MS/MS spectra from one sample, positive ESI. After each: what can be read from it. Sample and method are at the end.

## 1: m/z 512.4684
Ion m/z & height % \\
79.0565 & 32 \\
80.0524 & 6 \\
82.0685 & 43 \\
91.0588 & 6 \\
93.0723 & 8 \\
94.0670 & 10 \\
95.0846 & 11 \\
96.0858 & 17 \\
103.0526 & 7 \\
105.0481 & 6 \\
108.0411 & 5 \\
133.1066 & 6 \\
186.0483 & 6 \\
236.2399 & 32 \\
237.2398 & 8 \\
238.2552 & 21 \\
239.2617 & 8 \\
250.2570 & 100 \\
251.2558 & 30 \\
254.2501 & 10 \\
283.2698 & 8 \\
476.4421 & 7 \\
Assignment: Ion formula probably C31H62NO4+. Some main peaks are unassigned, so the spectrum may be mixed. tR 291 s.

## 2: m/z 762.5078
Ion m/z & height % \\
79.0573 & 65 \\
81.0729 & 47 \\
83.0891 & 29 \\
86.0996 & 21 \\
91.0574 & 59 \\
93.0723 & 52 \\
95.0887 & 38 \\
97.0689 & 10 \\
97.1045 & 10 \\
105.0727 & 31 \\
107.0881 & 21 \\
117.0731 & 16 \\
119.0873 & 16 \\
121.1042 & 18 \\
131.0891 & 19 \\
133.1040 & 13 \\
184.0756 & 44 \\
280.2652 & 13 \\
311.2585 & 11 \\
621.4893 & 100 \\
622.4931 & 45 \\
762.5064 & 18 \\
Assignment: Mass differences fit C2H8NO4P to 621.4893. Composition C43H73NO8P+; not identified further. Some main peaks are unassigned, so the spectrum may be mixed. tR 286 s.

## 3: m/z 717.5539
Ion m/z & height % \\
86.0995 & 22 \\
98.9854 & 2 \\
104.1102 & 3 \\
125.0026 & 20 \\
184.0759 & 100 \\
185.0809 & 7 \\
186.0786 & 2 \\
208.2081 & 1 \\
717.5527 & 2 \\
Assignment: Ion formula probably C39H78N2O7P+. tR 238 s.

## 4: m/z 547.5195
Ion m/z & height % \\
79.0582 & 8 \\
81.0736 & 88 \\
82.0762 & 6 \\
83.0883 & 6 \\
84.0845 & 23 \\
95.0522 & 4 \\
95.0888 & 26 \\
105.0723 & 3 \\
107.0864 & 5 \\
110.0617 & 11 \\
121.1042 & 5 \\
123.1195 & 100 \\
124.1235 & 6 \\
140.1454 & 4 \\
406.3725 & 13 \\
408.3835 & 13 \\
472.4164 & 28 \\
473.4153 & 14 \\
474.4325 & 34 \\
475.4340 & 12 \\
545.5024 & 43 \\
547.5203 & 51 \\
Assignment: Peaks explained: 474.4325 C31H56NO2+, 408.3835 C26H50NO2+, 406.3725 C26H48NO2+. Ion formula probably C35H67N2O2+. Some main peaks are unassigned, so the spectrum may be mixed. tR 250 s.

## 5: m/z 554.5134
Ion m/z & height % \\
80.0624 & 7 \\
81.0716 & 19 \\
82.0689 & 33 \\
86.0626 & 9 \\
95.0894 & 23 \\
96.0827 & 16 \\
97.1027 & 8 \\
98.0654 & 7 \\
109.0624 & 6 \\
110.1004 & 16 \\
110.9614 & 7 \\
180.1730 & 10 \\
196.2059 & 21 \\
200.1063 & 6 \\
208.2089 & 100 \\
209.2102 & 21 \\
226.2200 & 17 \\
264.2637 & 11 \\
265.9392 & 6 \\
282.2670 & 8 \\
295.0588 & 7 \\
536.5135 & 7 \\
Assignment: Ion formula probably C34H68NO4+. Some main peaks are unassigned, so the spectrum may be mixed. tR 307 s.

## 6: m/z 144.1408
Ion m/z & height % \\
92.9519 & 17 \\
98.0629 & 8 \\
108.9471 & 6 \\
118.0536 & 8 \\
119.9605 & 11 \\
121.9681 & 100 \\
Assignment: Likely inorganic or metal-containing ion. This scan alone may not settle the call. Estimated probability 0.69. tR 246 s.

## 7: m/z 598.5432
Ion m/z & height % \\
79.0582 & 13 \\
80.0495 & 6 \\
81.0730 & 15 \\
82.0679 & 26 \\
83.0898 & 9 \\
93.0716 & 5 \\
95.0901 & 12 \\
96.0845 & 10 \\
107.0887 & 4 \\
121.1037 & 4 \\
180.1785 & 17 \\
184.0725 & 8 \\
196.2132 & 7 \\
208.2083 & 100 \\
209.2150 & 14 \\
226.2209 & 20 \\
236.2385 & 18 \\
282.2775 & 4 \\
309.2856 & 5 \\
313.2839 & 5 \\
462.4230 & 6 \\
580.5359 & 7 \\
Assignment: A weak lead: Cer 36:1;O4, C36H71NO5, [M+H]+. This scan alone may not settle the call. Estimated probability 0.50. tR 292 s.

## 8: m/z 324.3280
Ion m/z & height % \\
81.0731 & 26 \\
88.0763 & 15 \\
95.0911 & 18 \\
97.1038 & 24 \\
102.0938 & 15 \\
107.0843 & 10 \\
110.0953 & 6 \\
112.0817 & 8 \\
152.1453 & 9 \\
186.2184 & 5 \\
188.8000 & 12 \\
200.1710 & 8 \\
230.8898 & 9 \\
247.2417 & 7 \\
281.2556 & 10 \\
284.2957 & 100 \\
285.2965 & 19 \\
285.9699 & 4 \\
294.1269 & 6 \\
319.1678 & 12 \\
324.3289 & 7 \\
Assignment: Ion formula probably C21H42NO+. This scan alone may not settle the call. Some main peaks are unassigned, so the spectrum may be mixed. tR 243 s.

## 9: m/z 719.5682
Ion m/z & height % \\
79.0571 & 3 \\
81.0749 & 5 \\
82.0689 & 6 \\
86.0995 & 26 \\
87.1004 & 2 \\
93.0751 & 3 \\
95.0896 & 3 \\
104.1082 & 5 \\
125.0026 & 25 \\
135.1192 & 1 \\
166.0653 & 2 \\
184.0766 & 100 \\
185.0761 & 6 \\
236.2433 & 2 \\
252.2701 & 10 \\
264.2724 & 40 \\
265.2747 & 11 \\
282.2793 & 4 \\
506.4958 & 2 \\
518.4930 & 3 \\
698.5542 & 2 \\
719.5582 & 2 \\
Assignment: Ion formula probably C39H80N2O7P+. Likely class: Glycerophospholipids. Estimated probability 0.74. tR 288 s.

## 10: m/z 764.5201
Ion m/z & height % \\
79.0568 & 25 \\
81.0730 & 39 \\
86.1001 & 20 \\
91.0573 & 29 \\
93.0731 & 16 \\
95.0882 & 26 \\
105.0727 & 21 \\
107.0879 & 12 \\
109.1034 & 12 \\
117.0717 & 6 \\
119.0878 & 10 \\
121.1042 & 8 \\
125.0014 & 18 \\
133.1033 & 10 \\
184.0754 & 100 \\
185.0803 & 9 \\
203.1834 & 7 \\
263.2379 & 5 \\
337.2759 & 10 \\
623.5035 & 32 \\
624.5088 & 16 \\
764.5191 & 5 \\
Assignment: Mass differences fit C2H8NO4P to 623.5035. Composition C43H75NO8P+; not identified further. This scan alone may not settle the call. Some main peaks are unassigned, so the spectrum may be mixed. tR 303 s.

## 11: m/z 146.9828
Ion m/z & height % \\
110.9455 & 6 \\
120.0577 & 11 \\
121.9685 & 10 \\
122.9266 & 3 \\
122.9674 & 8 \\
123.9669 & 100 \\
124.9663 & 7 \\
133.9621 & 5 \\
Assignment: Likely inorganic or metal-containing ion. May be an in-source fragment. Estimated probability 0.80. tR 266 s.

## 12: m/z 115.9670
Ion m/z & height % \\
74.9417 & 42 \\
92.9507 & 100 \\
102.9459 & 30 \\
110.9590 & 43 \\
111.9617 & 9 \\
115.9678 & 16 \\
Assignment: Likely inorganic or metal-containing ion. Estimated probability 0.80. tR 265 s.

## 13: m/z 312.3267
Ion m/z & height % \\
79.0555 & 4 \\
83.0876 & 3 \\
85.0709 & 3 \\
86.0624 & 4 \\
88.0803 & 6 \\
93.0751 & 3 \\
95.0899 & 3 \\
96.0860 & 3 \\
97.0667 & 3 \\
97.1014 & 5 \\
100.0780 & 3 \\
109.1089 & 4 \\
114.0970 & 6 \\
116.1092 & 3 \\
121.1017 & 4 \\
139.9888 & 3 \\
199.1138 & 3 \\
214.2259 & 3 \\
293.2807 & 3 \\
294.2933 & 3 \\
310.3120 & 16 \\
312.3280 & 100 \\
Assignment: Ion formula probably C20H42NO+. This scan alone may not settle the call. tR 251 s.

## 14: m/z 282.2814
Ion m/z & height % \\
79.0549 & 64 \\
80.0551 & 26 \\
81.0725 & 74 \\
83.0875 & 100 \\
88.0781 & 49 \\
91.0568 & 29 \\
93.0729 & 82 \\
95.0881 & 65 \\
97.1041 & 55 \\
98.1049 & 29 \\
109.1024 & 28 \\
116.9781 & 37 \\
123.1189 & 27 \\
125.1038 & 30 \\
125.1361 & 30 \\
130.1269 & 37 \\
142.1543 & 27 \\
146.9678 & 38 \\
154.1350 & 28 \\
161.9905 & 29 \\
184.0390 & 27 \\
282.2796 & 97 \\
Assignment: Ion formula probably C18H36NO+. This scan alone may not settle the call. Some main peaks are unassigned, so the spectrum may be mixed. tR 255 s.

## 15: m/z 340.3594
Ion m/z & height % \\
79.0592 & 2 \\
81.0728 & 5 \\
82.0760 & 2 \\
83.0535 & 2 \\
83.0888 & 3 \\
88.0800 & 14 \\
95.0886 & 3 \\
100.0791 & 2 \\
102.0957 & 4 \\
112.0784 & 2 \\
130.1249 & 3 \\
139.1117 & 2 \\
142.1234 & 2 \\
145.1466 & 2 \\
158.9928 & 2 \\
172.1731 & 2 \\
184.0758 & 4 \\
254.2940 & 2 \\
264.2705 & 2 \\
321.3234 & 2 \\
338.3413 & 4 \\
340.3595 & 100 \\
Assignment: Ion formula probably C22H46NO+. This scan alone may not settle the call. tR 295 s.

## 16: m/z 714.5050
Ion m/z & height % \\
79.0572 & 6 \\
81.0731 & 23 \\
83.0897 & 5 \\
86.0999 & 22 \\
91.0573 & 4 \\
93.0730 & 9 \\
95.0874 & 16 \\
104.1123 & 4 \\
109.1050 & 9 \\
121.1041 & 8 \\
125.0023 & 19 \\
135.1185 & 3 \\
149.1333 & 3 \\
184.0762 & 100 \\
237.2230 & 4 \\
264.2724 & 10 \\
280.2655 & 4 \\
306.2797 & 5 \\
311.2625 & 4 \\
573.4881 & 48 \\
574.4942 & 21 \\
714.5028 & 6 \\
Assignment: Mass differences fit C2H8NO4P to 573.4881. Ion formula probably C39H73NO8P+. Estimated probability 0.82. tR 294 s.

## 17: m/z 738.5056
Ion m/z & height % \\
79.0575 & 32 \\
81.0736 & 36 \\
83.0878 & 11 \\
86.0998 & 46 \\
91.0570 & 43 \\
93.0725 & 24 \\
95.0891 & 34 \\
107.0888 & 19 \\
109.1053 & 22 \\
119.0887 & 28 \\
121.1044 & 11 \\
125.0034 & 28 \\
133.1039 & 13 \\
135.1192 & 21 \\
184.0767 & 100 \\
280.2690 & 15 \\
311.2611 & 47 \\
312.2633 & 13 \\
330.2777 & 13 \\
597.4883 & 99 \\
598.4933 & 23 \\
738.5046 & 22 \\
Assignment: Mass differences fit C2H8NO4P to 597.4883. Composition C41H73NO8P+; not identified further. This scan alone may not settle the call. Some main peaks are unassigned, so the spectrum may be mixed. tR 294 s.

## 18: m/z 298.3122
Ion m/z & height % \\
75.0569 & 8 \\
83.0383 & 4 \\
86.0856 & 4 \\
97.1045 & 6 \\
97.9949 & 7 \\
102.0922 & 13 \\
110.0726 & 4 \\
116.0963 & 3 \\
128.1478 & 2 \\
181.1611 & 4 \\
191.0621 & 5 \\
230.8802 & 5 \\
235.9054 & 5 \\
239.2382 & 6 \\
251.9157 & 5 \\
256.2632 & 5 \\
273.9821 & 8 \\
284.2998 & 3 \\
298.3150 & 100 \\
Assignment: Mass differences fit C3H9N to 239.2382. tR 235 s.

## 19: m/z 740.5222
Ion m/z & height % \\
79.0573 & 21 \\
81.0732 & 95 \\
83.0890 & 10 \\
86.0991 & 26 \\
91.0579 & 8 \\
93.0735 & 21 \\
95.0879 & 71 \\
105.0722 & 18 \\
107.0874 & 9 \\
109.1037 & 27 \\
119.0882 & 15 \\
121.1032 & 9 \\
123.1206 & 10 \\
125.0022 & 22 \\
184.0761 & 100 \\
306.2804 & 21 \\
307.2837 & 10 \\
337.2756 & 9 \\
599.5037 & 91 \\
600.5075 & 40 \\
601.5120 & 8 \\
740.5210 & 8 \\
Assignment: Mass differences fit C2H8NO4P to 599.5037. Composition C41H75NO8P+; not identified further. This scan alone may not settle the call. Some main peaks are unassigned, so the spectrum may be mixed. tR 303 s.

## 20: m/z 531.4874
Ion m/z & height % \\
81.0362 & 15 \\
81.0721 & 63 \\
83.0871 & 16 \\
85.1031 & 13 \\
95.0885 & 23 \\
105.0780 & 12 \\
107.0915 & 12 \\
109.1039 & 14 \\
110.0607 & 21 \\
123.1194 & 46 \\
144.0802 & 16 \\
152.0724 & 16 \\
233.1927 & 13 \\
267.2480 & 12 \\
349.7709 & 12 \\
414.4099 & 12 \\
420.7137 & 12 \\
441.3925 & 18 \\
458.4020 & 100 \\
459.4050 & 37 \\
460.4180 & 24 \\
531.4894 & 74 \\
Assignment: Unassigned. tR 245 s.

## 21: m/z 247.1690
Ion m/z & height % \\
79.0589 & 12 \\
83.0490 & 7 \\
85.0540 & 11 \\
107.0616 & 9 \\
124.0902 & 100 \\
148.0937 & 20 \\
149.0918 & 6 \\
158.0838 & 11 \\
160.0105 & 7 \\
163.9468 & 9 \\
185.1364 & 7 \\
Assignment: Ion formula probably C16H23O2+. This scan alone may not settle the call. Some main peaks are unassigned, so the spectrum may be mixed. tR 269 s.

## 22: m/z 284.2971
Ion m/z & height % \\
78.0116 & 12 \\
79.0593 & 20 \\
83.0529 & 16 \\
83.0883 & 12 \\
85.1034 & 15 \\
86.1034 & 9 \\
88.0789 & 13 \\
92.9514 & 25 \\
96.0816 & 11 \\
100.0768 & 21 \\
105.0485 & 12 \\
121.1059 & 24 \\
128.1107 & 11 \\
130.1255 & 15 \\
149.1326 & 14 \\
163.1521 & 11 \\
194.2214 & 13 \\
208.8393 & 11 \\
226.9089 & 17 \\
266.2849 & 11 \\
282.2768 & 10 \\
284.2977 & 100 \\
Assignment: Ion formula probably C18H38NO+. This scan alone may not settle the call. Some main peaks are unassigned, so the spectrum may be mixed. tR 269 s.

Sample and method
Organism: Mus musculus
Acquired on: maXis
Material: ear tissue
Project: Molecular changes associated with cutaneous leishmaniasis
